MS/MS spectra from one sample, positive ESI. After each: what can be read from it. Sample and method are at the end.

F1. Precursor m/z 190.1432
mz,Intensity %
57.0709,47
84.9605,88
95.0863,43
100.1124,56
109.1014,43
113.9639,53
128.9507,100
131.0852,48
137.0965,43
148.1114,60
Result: Composition C9H20NO3+; not identified further. Much of the strong signal is not assigned to this ion. It comes off at 10.1 min. Collision energy 30.

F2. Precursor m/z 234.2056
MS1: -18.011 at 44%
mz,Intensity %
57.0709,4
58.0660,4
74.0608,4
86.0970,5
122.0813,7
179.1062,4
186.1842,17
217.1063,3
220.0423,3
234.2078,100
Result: Composition C12H28NO3+; not identified further. This scan alone may not settle the call. It comes off at 10.1 min. Collision energy 30.

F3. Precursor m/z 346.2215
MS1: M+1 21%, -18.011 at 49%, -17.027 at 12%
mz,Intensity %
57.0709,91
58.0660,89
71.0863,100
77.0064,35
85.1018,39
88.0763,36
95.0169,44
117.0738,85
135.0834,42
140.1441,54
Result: Tentative composition C17H32NO6+. This scan alone may not settle the call. Confidence 0.78. It comes off at 10.1 min. Collision energy 30.
Peaks:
57.0709: C4H9+
58.0660: C3H8N+
71.0863: C5H11+
85.1018: C6H13+
88.0763: C4H10NO+
140.1441: C9H18N+

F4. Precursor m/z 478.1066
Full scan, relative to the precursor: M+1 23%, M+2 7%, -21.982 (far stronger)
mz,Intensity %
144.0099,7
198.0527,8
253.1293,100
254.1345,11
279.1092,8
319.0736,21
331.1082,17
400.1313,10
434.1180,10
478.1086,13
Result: Tentatively benzylpenicilloyl-cysteine, CC1(C)SC(C(NC(=O)Cc2ccccc2)C(=O)NC(CS)C(=O)O)NC1C(=O)O or a related isomer (C19H25N3O6S2, [M+Na]+). Likely class: Carboxylic acids and derivatives. Confidence 0.51. It comes off at 10.1 min. Collision energy 30.
Peaks:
144.0099: C3H7NNaO2S+
319.0736: C13H16N2NaO4S+
400.1313: C18H23N3NaO4S+ loss of CH2O2S
434.1180: C18H25N3NaO4S2+ loss of CO2
478.1086: C19H25N3NaO6S2+ precursor
Candidates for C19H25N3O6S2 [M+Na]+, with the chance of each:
benzylpenicilloyl-cysteine, CC1(C)SC(C(NC(=O)Cc2ccccc2)C(=O)NC(CS)C(=O)O)NC1C(=O)O (0.18)
none of these (0.82)

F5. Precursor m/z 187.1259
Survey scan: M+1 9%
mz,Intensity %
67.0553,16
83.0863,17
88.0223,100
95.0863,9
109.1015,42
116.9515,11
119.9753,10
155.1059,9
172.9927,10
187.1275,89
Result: Tentatively 3-cyclohexyl-1,1-dimethylthiourea, CN(C)C(=S)NC1CCCCC1 (C9H18N2S, [M+H]+). Confidence 0.58. It comes off at 10.1 min. Collision energy 30.
Peaks:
67.0553: C5H7+
83.0863: C6H11+
88.0223: C3H6NS+ loss of C6H13N
95.0863: C7H11+ loss of C2H8N2S
109.1015: C8H13+ loss of CH6N2S
187.1275: C9H19N2S+ precursor
Candidates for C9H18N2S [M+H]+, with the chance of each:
3-cyclohexyl-1,1-dimethylthiourea, CN(C)C(=S)NC1CCCCC1 (0.58)
none of these (0.42)

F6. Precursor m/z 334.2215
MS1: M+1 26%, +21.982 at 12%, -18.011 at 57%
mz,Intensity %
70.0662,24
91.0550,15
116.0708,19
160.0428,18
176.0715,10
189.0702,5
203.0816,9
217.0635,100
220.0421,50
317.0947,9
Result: Composition C16H32NO6+; not identified further. This scan alone may not settle the call. Much of the strong signal is not assigned to this ion. It comes off at 10.1 min. Collision energy 30.

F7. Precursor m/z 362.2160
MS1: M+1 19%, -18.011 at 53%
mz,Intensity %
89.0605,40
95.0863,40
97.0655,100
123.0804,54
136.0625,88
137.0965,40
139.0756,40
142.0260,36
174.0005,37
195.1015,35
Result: Tentatively Monic acid A, CC(=CC(=O)O)CC1OCC(CC2OC2C(C)C(C)O)C(O)C1O (C17H28O7, [M+NH4]+). Confidence 0.57. It comes off at 10.2 min. Collision energy 30.
Peaks:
89.0605: C4H9O2+
95.0863: C7H11+
97.0655: C6H9O+
123.0804: C8H11O+
137.0965: C9H13O+
139.0756: C8H11O2+
142.0260: C6H6O4+•
195.1015: C11H15O3+
Candidates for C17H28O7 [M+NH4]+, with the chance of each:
Monic acid A, CC(=CC(=O)O)CC1OCC(CC2OC2C(C)C(C)O)C(O)C1O (0.57)
none of these (0.43)

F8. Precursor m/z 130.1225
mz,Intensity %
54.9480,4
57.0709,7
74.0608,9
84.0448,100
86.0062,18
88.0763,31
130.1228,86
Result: Tentative composition C7H16NO+. This spectrum alone may not be enough to confirm it. Much of the strong signal is not assigned to this ion. It comes off at 10.2 min. Collision energy 30.

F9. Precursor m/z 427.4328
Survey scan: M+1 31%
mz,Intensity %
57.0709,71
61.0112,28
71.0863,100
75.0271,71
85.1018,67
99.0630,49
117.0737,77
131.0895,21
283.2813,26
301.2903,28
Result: Small ions: 85.1018 C6H13+, 71.0863 C5H11+. No formula scored well. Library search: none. It comes off at 10.2 min. Collision energy 30.

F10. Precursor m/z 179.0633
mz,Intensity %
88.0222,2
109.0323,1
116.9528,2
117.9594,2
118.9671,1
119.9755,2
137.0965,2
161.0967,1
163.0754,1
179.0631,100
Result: Reads as inorganic or metal-containing ion. This scan alone may not settle the call. Confidence 0.78. It comes off at 10.2 min. Collision energy 30.

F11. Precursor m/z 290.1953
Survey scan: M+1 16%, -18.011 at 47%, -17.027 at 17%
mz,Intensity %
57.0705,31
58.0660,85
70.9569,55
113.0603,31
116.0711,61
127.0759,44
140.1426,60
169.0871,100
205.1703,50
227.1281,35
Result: Tentative composition C14H28NO5+. This scan alone may not settle the call. It comes off at 10.2 min. Collision energy 30.

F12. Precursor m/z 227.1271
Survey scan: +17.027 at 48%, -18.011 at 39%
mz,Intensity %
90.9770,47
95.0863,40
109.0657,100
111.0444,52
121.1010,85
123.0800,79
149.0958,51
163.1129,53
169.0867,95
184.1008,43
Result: C12H19O4+; most likely C12H18O4 as [M+H]+. No structure assigned. Confidence 0.71. It comes off at 10.2 min. Collision energy 30.
Peaks:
95.0863: C7H11+
109.0657: C7H9O+
111.0444: C6H7O2+
121.1010: C9H13+
123.0800: C8H11O+
149.0958: C10H13O+ loss of C2H6O3
163.1129: C11H15O+ loss of CH2O2 + H2O
169.0867: C9H13O3+ loss of C3H6O

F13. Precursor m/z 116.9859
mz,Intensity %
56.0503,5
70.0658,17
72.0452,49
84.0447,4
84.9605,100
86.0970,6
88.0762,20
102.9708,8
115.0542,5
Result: Losses from the precursor: CH4O to 84.9605. No formula scored well. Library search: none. It comes off at 10.2 min. Collision energy 30.

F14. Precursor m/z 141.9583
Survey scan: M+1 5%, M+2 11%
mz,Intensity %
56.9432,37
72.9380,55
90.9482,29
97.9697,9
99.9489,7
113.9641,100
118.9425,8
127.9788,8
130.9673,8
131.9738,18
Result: Reads as inorganic or metal-containing ion. Confidence 0.80. It comes off at 10.2 min. Collision energy 30.

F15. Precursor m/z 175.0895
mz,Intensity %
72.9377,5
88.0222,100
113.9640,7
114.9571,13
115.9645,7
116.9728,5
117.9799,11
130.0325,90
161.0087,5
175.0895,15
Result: C7H15N2OS+; most likely C7H14N2OS as [M+H]+. No structure assigned. Confidence 0.89. It comes off at 10.2 min. Collision energy 30.
Peaks:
88.0222: C3H6NS+ loss of C4H9NO
130.0325: C5H8NOS+ loss of C2H7N
175.0895: C7H15N2OS+ precursor
Candidates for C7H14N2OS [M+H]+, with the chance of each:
N,N-dimethylmorpholine-4-carbothioamide, CN(C)C(=S)N1CCOCC1 (0.37)
none of these (0.63)

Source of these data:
Species: Homo sapiens
Acquired on: Agilent 6545 QTOF
Sample: genotype: control (empty vector); strain: MDA-MB-231; extract: 80% methanol; material: breast cancer cells; chromatography: Reversed phase; Agilent InfityLab Poroshell 120 SB-C18 (100 x 2.1mm, 2.7um)
Study: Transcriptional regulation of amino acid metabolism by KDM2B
